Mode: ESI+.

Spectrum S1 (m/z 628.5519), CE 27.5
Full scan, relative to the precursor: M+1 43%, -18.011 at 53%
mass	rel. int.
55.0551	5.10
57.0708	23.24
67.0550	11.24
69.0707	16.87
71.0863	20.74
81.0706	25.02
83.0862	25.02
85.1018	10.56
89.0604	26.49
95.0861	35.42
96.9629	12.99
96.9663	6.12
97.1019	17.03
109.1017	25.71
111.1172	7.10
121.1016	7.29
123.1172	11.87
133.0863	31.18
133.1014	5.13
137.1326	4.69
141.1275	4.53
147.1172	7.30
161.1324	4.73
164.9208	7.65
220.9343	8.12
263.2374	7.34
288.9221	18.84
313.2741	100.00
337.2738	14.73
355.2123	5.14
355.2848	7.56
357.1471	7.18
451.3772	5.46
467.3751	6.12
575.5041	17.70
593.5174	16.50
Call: Ion formula probably C37H74NO6+. Retention time: 7.7 min.
Fragment ions: m/z 593.5174 C37H69O5+ loss of H2O + NH3 | m/z 575.5041 C37H67O4+ loss of 2 H2O + NH3 | m/z 355.2848 C21H39O4+ | m/z 313.2741 C19H37O3+ | m/z 263.2374 C18H31O+ | m/z 161.1324 C12H17+ | m/z 147.1172 C11H15+ | m/z 141.1275 C9H17O+ | m/z 133.1014 C10H13+ | m/z 111.1172 C8H15+ | m/z 109.1017 C8H13+ | m/z 97.1019 C7H13+ | m/z 95.0861 C7H11+ | m/z 85.1018 C6H13+ | m/z 83.0862 C6H11+ | m/z 81.0706 C6H9+ | m/z 71.0863 C5H11+ | m/z 69.0707 C5H9+ | m/z 67.0550 C5H7+ | m/z 57.0708 C4H9+ | m/z 55.0551 C4H7+

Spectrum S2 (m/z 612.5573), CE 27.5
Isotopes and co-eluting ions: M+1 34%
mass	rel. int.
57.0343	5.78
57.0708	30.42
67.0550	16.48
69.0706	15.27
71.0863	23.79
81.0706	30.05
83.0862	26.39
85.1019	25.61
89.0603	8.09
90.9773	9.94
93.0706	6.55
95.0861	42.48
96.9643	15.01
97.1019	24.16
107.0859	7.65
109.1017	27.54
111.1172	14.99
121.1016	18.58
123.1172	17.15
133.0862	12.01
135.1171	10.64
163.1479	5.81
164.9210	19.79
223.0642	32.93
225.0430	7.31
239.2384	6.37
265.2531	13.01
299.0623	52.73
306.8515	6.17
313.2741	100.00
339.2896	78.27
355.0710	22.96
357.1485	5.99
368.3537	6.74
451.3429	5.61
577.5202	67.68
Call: Ion formula C37H74NO5+; adduct and structure open. Class: Glycerolipids. Estimated probability 0.99. Retention time: 7.1 min.
Fragment ions: m/z 577.5202 C37H69O4+ loss of H2O + NH3 | m/z 368.3537 C23H46NO2+ | m/z 265.2531 C18H33O+ | m/z 239.2384 C16H31O+ | m/z 163.1479 C12H19+ | m/z 111.1172 C8H15+ | m/z 109.1017 C8H13+ | m/z 107.0859 C8H11+ | m/z 97.1019 C7H13+ | m/z 95.0861 C7H11+ | m/z 93.0706 C7H9+ | m/z 85.1019 C6H13+ | m/z 83.0862 C6H11+ | m/z 81.0706 C6H9+ | m/z 71.0863 C5H11+ | m/z 69.0706 C5H9+ | m/z 67.0550 C5H7+ | m/z 57.0708 C4H9+ | m/z 57.0343 C3H5O+

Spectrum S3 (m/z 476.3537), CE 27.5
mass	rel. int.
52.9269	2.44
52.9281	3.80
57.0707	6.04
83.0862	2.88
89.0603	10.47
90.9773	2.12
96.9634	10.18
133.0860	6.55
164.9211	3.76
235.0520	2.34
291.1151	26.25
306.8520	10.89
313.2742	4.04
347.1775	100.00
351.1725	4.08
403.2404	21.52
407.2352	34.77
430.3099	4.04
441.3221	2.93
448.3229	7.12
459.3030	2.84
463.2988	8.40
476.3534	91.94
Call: By mass alone: 89.0603 C4H9O2+, 57.0707 C4H9+. The spectrum may be mixed. Retention time: 6.3 min.

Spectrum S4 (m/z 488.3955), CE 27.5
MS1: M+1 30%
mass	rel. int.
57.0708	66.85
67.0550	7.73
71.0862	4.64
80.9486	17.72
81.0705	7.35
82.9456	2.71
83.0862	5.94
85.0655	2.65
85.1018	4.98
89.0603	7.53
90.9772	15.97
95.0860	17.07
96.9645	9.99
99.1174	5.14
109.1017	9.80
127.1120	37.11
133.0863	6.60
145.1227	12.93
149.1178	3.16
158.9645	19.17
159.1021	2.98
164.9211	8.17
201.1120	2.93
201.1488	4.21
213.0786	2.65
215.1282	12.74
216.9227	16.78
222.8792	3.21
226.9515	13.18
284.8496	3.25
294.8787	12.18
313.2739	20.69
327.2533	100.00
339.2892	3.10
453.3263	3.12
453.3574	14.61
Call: Ion formula C27H54NO6+; adduct and structure open. Retention time: 5.9 min.

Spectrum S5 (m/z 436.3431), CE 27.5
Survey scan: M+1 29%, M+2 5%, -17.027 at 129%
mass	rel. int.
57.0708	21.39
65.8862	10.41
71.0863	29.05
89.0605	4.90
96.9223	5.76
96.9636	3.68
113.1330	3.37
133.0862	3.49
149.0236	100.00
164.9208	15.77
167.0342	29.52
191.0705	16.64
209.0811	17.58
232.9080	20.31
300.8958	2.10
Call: [M+NH4]+ of C26H42O4; a weak lead is Diisononyl phthalate, CC(C)CCCCCCOC(=O)c1ccccc1C(=O)OCCCCCCC(C)C or something close to it. Class: Benzene and substituted derivatives. Estimated probability 0.70. Retention time: 6.4 min.
Fragment ions: m/z 209.0811 C11H13O4+ | m/z 191.0705 C11H11O3+ | m/z 167.0342 C8H7O4+ | m/z 149.0236 C8H5O3+ | m/z 71.0863 C5H11+ | m/z 57.0708 C4H9+
Ranked candidates for C26H42O4 [M+NH4]+: Diisononyl phthalate, CC(C)CCCCCCOC(=O)c1ccccc1C(=O)OCCCCCCC(C)C (38%) | Dinonyl phthalate, CCCCCCCCCOC(=O)c1ccccc1C(=O)OCCCCCCCCC (6%) | Octyl decyl phthalate, CCCCCCCCCCOC(=O)c1ccccc1C(=O)OCCCCCCCC (4%) | not listed (52%)

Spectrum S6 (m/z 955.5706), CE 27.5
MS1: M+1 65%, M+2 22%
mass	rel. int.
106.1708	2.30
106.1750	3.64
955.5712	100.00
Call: Ion formula probably C56H84KO10+. Another ion of the same compound would help confirm this. Retention time: 5.9 min.

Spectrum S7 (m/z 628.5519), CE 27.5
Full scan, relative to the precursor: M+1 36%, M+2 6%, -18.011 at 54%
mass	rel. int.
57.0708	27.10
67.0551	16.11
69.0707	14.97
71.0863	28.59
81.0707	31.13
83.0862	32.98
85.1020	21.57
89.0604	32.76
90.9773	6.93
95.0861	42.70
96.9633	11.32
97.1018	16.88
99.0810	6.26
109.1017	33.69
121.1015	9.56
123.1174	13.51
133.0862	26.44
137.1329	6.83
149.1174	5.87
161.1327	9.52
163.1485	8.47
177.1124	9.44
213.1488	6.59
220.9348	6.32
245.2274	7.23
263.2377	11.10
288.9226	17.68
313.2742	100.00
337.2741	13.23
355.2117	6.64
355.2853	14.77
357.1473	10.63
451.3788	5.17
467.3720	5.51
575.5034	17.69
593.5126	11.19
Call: Ion formula probably C37H74NO6+. Retention time: 7.2 min.
Fragment ions: m/z 355.2853 C21H39O4+ | m/z 313.2742 C19H37O3+ | m/z 263.2377 C18H31O+ | m/z 245.2274 C18H29+ | m/z 213.1488 C12H21O3+ | m/z 163.1485 C12H19+ | m/z 161.1327 C12H17+ | m/z 109.1017 C8H13+ | m/z 99.0810 C6H11O+ | m/z 97.1018 C7H13+ | m/z 95.0861 C7H11+ | m/z 85.1020 C6H13+ | m/z 83.0862 C6H11+ | m/z 81.0707 C6H9+ | m/z 71.0863 C5H11+ | m/z 69.0707 C5H9+ | m/z 67.0551 C5H7+ | m/z 57.0708 C4H9+

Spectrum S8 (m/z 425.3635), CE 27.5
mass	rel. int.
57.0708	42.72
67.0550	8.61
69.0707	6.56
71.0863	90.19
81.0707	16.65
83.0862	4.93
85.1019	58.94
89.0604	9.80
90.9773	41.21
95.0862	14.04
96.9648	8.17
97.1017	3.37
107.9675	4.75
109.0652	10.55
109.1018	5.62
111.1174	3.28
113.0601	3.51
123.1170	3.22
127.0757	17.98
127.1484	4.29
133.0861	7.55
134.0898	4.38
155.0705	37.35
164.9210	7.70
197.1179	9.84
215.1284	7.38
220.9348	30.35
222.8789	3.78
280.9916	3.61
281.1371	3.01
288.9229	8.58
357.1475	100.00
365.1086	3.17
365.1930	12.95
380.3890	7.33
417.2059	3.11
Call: Ion formula C26H49O4+; adduct and structure open. Class: Fatty Acyls. Estimated probability 0.90. The spectrum may be mixed. Retention time: 7.6 min.
Fragment ions: m/z 215.1284 C11H19O4+ | m/z 197.1179 C11H17O3+ | m/z 155.0705 C8H11O3+ | m/z 127.1484 C9H19+ | m/z 127.0757 C7H11O2+ | m/z 109.1018 C8H13+ | m/z 109.0652 C7H9O+ | m/z 95.0862 C7H11+ | m/z 85.1019 C6H13+ | m/z 83.0862 C6H11+ | m/z 81.0707 C6H9+ | m/z 71.0863 C5H11+ | m/z 69.0707 C5H9+ | m/z 67.0550 C5H7+ | m/z 57.0708 C4H9+

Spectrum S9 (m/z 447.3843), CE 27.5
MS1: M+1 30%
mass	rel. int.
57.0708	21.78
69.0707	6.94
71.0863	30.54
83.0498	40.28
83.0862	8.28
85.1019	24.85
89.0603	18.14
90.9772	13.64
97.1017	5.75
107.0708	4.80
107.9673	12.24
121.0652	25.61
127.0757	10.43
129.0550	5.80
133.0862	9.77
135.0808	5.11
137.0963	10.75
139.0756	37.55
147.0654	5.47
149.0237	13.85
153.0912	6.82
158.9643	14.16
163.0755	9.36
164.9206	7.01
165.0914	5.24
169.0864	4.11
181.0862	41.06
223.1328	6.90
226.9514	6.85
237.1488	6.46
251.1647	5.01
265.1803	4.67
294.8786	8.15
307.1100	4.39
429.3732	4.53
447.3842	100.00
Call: Ion formula probably C29H51O3+. Estimated probability 0.69. Retention time: 6.7 min.
Fragment ions: m/z 447.3842 C29H51O3+ (precursor) | m/z 265.1803 C16H25O3+ loss of C13H26 | m/z 251.1647 C15H23O3+ loss of C14H28 | m/z 237.1488 C14H21O3+ | m/z 181.0862 C10H13O3+ | m/z 169.0864 C9H13O3+ | m/z 165.0914 C10H13O2+ | m/z 163.0755 C10H11O2+ | m/z 153.0912 C9H13O2+ | m/z 139.0756 C8H11O2+ | m/z 137.0963 C9H13O+ | m/z 135.0808 C9H11O+ | m/z 129.0550 C6H9O3+ | m/z 127.0757 C7H11O2+ | m/z 121.0652 C8H9O+ | m/z 107.0708 C4H11O3+ | m/z 97.1017 C7H13+ | m/z 85.1019 C6H13+ | m/z 83.0862 C6H11+ | m/z 83.0498 C5H7O+ | m/z 71.0863 C5H11+ | m/z 69.0707 C5H9+ | m/z 57.0708 C4H9+
Ranked candidates for C29H50O3 [M+H]+: CC1=C(C)C(=O)C2(CCC(C)CCCC(C)CCCC(C)CCCC(C)C)OC2(C)C1=O (15%) | Tocopherylquinone, CC1=C(C)C(=O)C(CCC(C)(O)CCCC(C)CCCC(C)CCCC(C)C)=C(C)C1=O (10%) | CC1=C(C)C2=C(CCC(C)(CCCC(C)CCCC(C)CCCC(C)C)O2)C(C)(O)C1=O (8%) | CC1=C(C)C(C)(O)C(=O)C2=C1OC(C)(CCCC(C)CCCC(C)CCCC(C)C)CC2 (4%) | not listed (63%)

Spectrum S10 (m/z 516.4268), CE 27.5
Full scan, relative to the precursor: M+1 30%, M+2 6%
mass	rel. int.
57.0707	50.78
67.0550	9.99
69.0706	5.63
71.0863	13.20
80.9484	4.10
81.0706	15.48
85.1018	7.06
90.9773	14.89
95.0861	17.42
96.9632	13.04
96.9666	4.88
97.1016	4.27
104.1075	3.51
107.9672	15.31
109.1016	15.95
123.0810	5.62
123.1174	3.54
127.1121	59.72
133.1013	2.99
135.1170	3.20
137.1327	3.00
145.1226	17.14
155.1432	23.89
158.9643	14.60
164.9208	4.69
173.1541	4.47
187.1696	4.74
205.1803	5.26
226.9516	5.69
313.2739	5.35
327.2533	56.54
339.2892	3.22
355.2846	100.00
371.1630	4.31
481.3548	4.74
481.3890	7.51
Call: Ion formula C29H58NO6+; adduct and structure open. Retention time: 7.2 min.

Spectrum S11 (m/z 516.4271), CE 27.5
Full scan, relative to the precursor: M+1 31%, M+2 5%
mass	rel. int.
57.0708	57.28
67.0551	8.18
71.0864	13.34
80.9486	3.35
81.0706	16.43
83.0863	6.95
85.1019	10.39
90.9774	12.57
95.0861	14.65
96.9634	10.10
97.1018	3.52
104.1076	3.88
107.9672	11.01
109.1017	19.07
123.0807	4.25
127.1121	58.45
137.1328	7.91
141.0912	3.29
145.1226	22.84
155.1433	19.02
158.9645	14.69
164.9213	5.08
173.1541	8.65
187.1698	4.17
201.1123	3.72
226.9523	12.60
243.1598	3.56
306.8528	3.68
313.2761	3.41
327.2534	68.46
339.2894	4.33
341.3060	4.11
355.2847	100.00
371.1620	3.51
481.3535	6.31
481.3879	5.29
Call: Ion formula C29H58NO6+; adduct and structure open. Class: Glycerolipids. Estimated probability 1.00. Retention time: 6.6 min.
Fragment ions: m/z 341.3060 C21H41O3+ loss of C8H17NO3 | m/z 327.2534 C19H35O4+ loss of C10H23NO2 | m/z 187.1698 C11H23O2+ | m/z 173.1541 C10H21O2+ | m/z 155.1433 C10H19O+ | m/z 145.1226 C8H17O2+ | m/z 127.1121 C8H15O+ | m/z 123.0807 C8H11O+ | m/z 109.1017 C8H13+ | m/z 95.0861 C7H11+ | m/z 85.1019 C6H13+ | m/z 83.0863 C6H11+ | m/z 81.0706 C6H9+ | m/z 71.0864 C5H11+ | m/z 67.0551 C5H7+ | m/z 57.0708 C4H9+

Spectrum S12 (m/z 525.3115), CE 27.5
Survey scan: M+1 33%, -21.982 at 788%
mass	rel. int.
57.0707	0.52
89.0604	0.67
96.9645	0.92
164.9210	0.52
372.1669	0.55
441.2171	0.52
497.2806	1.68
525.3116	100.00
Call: [M+Na]+ of C30H47O4P; best candidate, uncertain: bis(2,4-ditert-butylphenyl) ethyl phosphate, CCOP(=O)(Oc1ccc(C(C)(C)C)cc1C(C)(C)C)Oc1ccc(C(C)(C)C)cc1C(C)(C)C. Class: Organic phosphoric acids and derivatives. Another ion of the same compound would help confirm this. Estimated probability 0.60. Retention time: 6.5 min.
Fragment ions: m/z 525.3116 C30H47NaO4P+ (precursor) | m/z 497.2806 C28H43NaO4P+ loss of C2H4 | m/z 441.2171 C24H35NaO4P+ loss of C6H12 | m/z 57.0707 C4H9+

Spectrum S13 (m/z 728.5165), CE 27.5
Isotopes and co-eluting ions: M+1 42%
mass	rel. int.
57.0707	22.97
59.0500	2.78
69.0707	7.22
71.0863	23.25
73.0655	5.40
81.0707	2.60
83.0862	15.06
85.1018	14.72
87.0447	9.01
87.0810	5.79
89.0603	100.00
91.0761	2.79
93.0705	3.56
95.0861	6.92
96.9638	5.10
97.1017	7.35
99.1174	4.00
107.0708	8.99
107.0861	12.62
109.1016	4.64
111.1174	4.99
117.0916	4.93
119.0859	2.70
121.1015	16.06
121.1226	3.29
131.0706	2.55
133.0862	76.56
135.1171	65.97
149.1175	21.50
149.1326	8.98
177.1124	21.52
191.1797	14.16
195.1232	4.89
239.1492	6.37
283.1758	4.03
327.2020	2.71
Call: Ion formula probably C36H74NO13+. The call may need more than this one scan. Estimated probability 0.81. Retention time: 6.0 min.
Fragment ions: m/z 283.1758 C12H27O7+ | m/z 239.1492 C10H23O6+ | m/z 195.1232 C8H19O5+ | m/z 191.1797 C14H23+ | m/z 177.1124 C8H17O4+ | m/z 133.0862 C6H13O3+ | m/z 117.0916 C6H13O2+ | m/z 111.1174 C8H15+ | m/z 109.1016 C8H13+ | m/z 107.0861 C8H11+ | m/z 107.0708 C4H11O3+ | m/z 99.1174 C7H15+ | m/z 97.1017 C7H13+ | m/z 95.0861 C7H11+ | m/z 89.0603 C4H9O2+ | m/z 87.0810 C5H11O+ | m/z 87.0447 C4H7O2+ | m/z 85.1018 C6H13+ | m/z 83.0862 C6H11+ | m/z 73.0655 C4H9O+ | m/z 71.0863 C5H11+ | m/z 69.0707 C5H9+ | m/z 57.0707 C4H9+
Ranked candidates for C36H70O13 [M+NH4]+: CCCCCCCCCC(=O)OCCOCCOCCOCCOCCOCCOCCOCCOCCOCCOC(=O)CCCCC (12%) | CCCCC(CC)C(=O)OCCOCCOCCOCCOCCOCCOCCOCCOCCOCCOC(=O)C(CC)CCCC (8%) | CCCCCCCC(=O)OCCOCCOCCOCCOCCOCCOCCOCCOCCOCCOC(=O)C(CC)CCCC (4%) | not listed (76%)

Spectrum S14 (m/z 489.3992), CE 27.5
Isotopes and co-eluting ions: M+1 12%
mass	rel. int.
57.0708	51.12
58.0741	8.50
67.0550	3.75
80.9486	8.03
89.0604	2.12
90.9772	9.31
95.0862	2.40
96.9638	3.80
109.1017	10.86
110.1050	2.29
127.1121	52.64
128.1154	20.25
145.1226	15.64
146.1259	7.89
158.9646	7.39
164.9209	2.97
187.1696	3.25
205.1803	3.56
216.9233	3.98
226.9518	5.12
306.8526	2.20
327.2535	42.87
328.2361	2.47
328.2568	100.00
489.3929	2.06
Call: Ion formula C27H54NO6+; adduct and structure open. Class: Glycerolipids. The selected precursor is its M+1 isotope peak. Estimated probability 0.98. Retention time: 6.5 min.

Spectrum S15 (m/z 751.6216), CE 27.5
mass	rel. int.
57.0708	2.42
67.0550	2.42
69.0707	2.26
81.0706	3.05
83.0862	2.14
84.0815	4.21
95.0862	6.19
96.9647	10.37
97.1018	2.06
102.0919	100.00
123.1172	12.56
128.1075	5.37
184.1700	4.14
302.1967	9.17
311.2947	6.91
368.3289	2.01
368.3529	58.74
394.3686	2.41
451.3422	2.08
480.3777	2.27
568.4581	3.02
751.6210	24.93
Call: By mass alone: 128.1075 C7H14NO+, 102.0919 C5H12NO+, 95.0862 C7H11+. Ranked ion formulas (unconfirmed): C44H83N2O7+ 0.20. Retention time: 6.3 min.

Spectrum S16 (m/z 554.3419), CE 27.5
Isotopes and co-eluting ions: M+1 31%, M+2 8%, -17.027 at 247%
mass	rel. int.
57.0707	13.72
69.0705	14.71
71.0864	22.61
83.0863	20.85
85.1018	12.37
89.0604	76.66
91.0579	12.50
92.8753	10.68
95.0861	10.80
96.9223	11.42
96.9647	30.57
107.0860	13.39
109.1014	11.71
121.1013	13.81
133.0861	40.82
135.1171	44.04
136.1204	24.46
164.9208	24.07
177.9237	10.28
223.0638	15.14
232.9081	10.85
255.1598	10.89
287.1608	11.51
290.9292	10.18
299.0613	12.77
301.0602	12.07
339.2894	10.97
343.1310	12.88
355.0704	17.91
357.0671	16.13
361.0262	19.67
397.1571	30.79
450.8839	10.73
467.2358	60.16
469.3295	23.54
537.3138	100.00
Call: Ion formula probably C33H49NO4P+. Another ion of the same compound would help confirm this. Retention time: 7.4 min.

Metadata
Organism or sample type: Homo sapiens
Mass spectrometer: Thermo Q Exactive Orbitrap
Clinical group: healthy
Material: adipose tissue
Extract: hexane phase (neutral lipids)
Sample: sample source: Gluteal WAT; chromatography: Reversed phase; Thermo Accucore C18 (150 x 2.1mm,2.6um); extraction phase: HEX
Study: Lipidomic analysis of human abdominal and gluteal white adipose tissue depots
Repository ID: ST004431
